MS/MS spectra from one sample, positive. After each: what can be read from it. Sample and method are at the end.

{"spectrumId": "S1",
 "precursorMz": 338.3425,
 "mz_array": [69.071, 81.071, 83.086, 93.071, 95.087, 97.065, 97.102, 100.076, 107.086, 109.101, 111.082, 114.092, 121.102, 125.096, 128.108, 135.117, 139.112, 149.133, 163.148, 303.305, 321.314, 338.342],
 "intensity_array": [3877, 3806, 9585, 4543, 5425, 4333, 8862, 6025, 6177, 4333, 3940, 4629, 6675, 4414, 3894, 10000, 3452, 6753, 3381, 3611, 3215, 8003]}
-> C22H44NO+; most likely C22H43NO as [M+H]+. No structure assigned. Class: Fatty Acyls. Confidence 0.96. Eluted at 9.7 min.
Assigned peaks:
- 69.071 C5H9+
- 81.071 C6H9+
- 83.086 C6H11+
- 93.071 C7H9+
- 97.065 C6H9O+
- 97.102 C7H13+
- 100.076 C5H10NO+
- 107.086 C8H11+
- 109.101 C8H13+
- 114.092 C6H12NO+
- 121.102 C9H13+
- 125.096 C8H13O+
- 128.108 C7H14NO+
- 135.117 C10H15+
- 139.112 C9H15O+ (loss of C13H29N)
- 149.133 C11H17+ (loss of C11H27NO)
- 163.148 C12H19+ (loss of C10H25NO)
- 303.305 C22H39+ (loss of H2O + NH3)
- 338.342 C22H44NO+ (precursor)

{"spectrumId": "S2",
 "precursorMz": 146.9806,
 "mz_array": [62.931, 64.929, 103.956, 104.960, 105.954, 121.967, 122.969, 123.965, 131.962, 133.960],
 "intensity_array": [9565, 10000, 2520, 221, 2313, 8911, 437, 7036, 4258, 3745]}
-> Likely inorganic or metal-containing ion. Confidence 0.80. Eluted at 9.8 min.

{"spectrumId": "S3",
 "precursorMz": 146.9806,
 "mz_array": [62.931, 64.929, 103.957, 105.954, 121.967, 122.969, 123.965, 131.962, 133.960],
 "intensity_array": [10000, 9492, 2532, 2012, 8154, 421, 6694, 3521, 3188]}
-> Likely inorganic or metal-containing ion. Confidence 0.80. Eluted at 9.3 min.

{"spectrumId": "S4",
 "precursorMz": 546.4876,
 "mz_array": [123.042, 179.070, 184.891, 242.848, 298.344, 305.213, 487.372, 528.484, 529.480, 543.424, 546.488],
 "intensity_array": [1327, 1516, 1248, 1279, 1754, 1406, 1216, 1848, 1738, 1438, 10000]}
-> Tentative composition C35H64NO3+. This scan alone may not settle the call. Eluted at 9.6 min.

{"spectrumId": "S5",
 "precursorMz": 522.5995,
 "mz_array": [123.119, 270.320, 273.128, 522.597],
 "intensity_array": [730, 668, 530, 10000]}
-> Tentative composition C36H76N+. This scan alone may not settle the call. Eluted at 9.1 min.

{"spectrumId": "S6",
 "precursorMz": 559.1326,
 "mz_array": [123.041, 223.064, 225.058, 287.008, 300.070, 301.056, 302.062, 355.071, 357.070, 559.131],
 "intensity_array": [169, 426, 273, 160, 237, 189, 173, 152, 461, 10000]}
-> Likely siloxane background ion. This scan alone may not settle the call. Confidence 0.93. Eluted at 9.0 min.

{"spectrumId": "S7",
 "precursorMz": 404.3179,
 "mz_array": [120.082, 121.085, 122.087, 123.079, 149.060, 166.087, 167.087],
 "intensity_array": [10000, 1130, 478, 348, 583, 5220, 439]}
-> [M+H]+ of C25H41NO3; probably Phe-C16:0, CCCCCCCCCCCCCCCC(=O)NC(Cc1ccccc1)C(=O)O or a near isomer. Class: Carboxylic acids and derivatives. Confidence 0.82. Eluted at 8.8 min.
Structure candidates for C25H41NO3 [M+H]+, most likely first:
- Phe-C16:0, CCCCCCCCCCCCCCCC(=O)NC(Cc1ccccc1)C(=O)O: 0.82
- something else: 0.18
Assigned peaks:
- 120.082 C8H10N+
- 149.060 C9H9O2+
- 166.087 C9H12NO2+
- 167.087 C13H11+

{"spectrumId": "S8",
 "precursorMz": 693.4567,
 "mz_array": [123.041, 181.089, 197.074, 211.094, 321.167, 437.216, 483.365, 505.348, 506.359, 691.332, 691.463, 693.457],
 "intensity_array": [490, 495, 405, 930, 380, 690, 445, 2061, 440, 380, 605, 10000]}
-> The ion is C37H66NaO10+. This scan alone may not settle the call. Eluted at 9.5 min.

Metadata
Species: Homo sapiens
Mass spectrometer: maXis
Preparation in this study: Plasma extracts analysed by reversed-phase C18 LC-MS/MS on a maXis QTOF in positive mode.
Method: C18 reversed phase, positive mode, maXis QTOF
Material: blood plasma
Project: ONR - Human-Plasma - QTOF
